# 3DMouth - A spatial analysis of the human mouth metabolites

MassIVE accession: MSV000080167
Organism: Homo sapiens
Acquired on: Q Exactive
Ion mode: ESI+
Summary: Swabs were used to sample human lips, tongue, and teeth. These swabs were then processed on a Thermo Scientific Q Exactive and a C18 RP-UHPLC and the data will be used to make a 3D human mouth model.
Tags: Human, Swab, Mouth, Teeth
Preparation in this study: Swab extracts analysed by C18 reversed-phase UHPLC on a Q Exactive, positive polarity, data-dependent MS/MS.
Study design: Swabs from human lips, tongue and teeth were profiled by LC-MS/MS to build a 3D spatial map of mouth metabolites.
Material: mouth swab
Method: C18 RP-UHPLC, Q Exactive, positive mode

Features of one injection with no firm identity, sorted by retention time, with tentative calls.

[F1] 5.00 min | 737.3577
83.050 0.07 "C5H7O+" / 89.060 0.05 "C4H9O2+" / 99.044 0.12 "C5H7O2+" / 101.060 0.03 / 111.044 0.17 "C6H7O2+" / 127.075 0.04 "C7H11O2+" / 129.055 0.06 "C6H9O3+" / 137.060 0.03 / 149.071 0.02 / 155.070 1.00 / 156.073 0.09 / 173.081 0.34 "C8H13O4+" / 174.084 0.03 / 199.096 0.03 / 217.107 0.31 "C10H17O5+" / 218.110 0.04 / 261.133 0.06 "C12H21O6+" / 315.144 0.03 / 345.154 0.02 / 389.180 0.06 "C18H29O9+" / 401.181 0.02 / 433.207 0.08 "C20H33O10+" / 605.282 0.02 / 671.287 0.08 / 693.333 0.03 / 737.369 0.04 "C34H57O17+ (precursor)"
ID: Ion formula probably C34H57O17+. This ion alone may not settle the call.

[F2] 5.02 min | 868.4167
83.050 0.09 "C5H7O+" / 101.060 0.06 "C5H9O2+" / 111.044 0.37 "C6H7O2+" / 112.048 0.02 / 123.081 0.03 / 127.075 0.04 / 129.055 0.16 "C6H9O3+" / 147.065 0.04 "C6H11O4+" / 155.070 1.00 / 156.073 0.09 / 173.081 0.56 "C8H13O4+" / 174.084 0.05 / 185.081 0.18 "C9H13O4+" / 199.096 0.04 "C10H15O4+" / 217.107 0.40 "C10H17O5+" / 218.110 0.05 / 229.107 0.11 "C11H17O5+" / 261.133 0.06 "C12H21O6+" / 273.133 0.03 / 291.144 0.03 / 345.154 0.04 / 357.153 0.02 / 389.180 0.10 "C18H29O9+" / 401.180 0.38 "C19H29O9+" / 402.183 0.09 / 419.192 0.02 / 433.206 0.22 "C20H33O10+" / 434.210 0.06 / 573.254 0.04 "C27H41O13+" / 617.280 0.09 "C29H45O14+" / 618.283 0.03 / 635.290 0.03 / 833.379 0.06 "C39H61O19+ loss of H2O + NH3" / 834.384 0.03 / 851.390 0.04 / 852.391 0.02
ID: Ion formula probably C39H66NO20+.

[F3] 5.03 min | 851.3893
83.050 0.10 "C5H7O+" / 101.060 0.07 "C5H9O2+" / 111.044 0.42 "C6H7O2+" / 112.048 0.03 / 123.080 0.03 / 127.075 0.04 / 129.055 0.18 "C6H9O3+" / 147.065 0.04 "C6H11O4+" / 155.070 1.00 / 156.073 0.08 / 173.081 0.53 "C8H13O4+" / 174.084 0.05 / 175.075 0.02 / 185.081 0.12 "C9H13O4+" / 199.096 0.04 "C10H15O4+" / 217.107 0.35 "C10H17O5+" / 218.110 0.04 / 229.107 0.10 "C11H17O5+" / 261.133 0.05 "C12H21O6+" / 273.133 0.02 / 291.144 0.03 / 345.154 0.03 / 389.180 0.07 "C18H29O9+" / 401.180 0.26 "C19H29O9+" / 402.183 0.06 / 433.206 0.15 "C20H33O10+" / 434.210 0.04 / 573.253 0.03 / 617.279 0.05 "C29H45O14+" / 833.380 0.03
ID: Ion formula probably C39H63O20+.

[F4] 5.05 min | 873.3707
83.051 0.01 / 101.061 0.01 "C5H9O2+" / 103.077 0.01 "C5H11O2+" / 111.044 0.04 "C6H7O2+" / 114.093 0.01 / 129.056 0.01 / 149.073 0.01 / 155.070 0.07 / 156.075 0.01 / 173.083 0.03 / 217.107 0.02 "C10H17O5+" / 219.080 0.01 / 385.151 0.01 "C18H25O9+" / 423.163 0.06 / 424.174 0.01 / 455.196 0.01 / 473.138 0.01 / 473.199 0.13 / 474.203 0.03 / 689.310 0.01 / 817.360 0.01 / 873.371 1.00 "C39H62NaO20+ (precursor)"
ID: Ion formula probably C39H62NaO20+. This ion alone may not settle the call.

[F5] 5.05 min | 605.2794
83.050 0.08 "C5H7O+" / 83.086 0.02 / 89.060 0.04 / 101.060 0.03 / 103.076 0.05 "C5H11O2+" / 111.044 0.21 "C6H7O2+" / 112.048 0.02 / 113.060 0.02 / 123.092 0.18 / 127.075 0.04 "C7H11O2+" / 129.055 0.07 "C6H9O3+" / 137.059 0.02 / 149.071 0.22 / 155.070 1.00 / 156.074 0.08 / 163.123 0.04 / 167.081 0.06 / 173.081 0.41 "C8H13O4+" / 174.084 0.04 / 199.096 0.05 "C10H15O4+" / 207.112 0.06 / 217.107 0.43 "C10H17O5+" / 218.110 0.05 / 233.092 0.04 / 261.133 0.03 / 297.133 0.04 / 315.144 0.02 / 323.113 0.03 / 345.153 0.02 / 355.175 0.03 / 389.180 0.05 "C18H29O9+" / 433.207 0.04 / 605.279 0.15 "C28H45O14+ (precursor)"
ID: Ion formula probably C28H45O14+. This scan alone may not settle the call.

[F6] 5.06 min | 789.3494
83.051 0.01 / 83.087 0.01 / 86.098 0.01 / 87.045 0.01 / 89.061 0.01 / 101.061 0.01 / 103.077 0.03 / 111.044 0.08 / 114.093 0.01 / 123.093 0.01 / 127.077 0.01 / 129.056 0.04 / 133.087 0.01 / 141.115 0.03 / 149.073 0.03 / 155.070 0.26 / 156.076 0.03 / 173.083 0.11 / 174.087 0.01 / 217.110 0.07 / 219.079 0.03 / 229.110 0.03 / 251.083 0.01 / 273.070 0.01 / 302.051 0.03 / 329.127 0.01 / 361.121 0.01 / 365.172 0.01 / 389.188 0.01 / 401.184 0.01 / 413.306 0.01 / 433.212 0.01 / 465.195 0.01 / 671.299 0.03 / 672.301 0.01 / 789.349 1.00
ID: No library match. Formula: undetermined. Fragments with one fitting formula: 114.093 C6H12NO+, 89.061 C4H9O2+.

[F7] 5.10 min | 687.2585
83.050 0.02 "C5H7O+" / 89.060 0.05 "C4H9O2+" / 101.061 0.02 "C5H9O2+" / 103.077 0.09 / 111.044 0.07 "C6H7O2+" / 114.092 0.05 / 123.093 0.02 / 129.056 0.01 "C6H9O3+" / 129.092 0.02 / 133.087 0.02 "C6H13O3+" / 147.103 0.03 / 149.073 0.04 "C8H14K+" / 155.070 0.23 / 156.075 0.01 / 158.119 0.02 / 163.028 0.04 / 173.081 0.10 "C8H13O4+" / 193.098 0.04 / 200.241 0.03 / 217.107 0.09 "C10H17O5+" / 218.112 0.02 / 219.076 0.07 / 251.080 0.09 / 252.085 0.01 / 255.058 0.03 "C17H12K+" / 259.109 0.01 "C14H20KO2+" / 261.133 0.03 "C12H21O6+" / 268.983 0.02 / 273.064 0.11 / 288.137 0.04 "C17H20O4+•" / 291.077 0.01 "C17H16KO2+" / 361.123 0.05 / 423.167 0.01 "C21H27O9+" / 433.214 0.04 / 615.216 0.01 / 687.260 1.00 "C30H48KO15+ (precursor)"
ID: Ion formula probably C30H48KO15+. This ion alone may not settle the call.

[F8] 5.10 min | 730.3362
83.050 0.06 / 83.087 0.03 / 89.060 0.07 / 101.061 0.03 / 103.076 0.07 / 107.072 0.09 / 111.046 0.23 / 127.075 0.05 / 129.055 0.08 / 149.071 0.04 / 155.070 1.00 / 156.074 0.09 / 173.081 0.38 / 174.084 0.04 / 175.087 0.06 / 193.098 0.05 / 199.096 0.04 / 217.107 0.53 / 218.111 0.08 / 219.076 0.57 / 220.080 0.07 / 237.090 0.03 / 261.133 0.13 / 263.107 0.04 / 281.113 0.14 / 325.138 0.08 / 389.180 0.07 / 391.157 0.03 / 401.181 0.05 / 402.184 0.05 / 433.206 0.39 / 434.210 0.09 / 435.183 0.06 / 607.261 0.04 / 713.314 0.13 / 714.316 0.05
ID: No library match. Formula: undetermined. Mass differences fit NH3 to 713.314. Fragments with one fitting formula: 89.060 C4H9O2+.
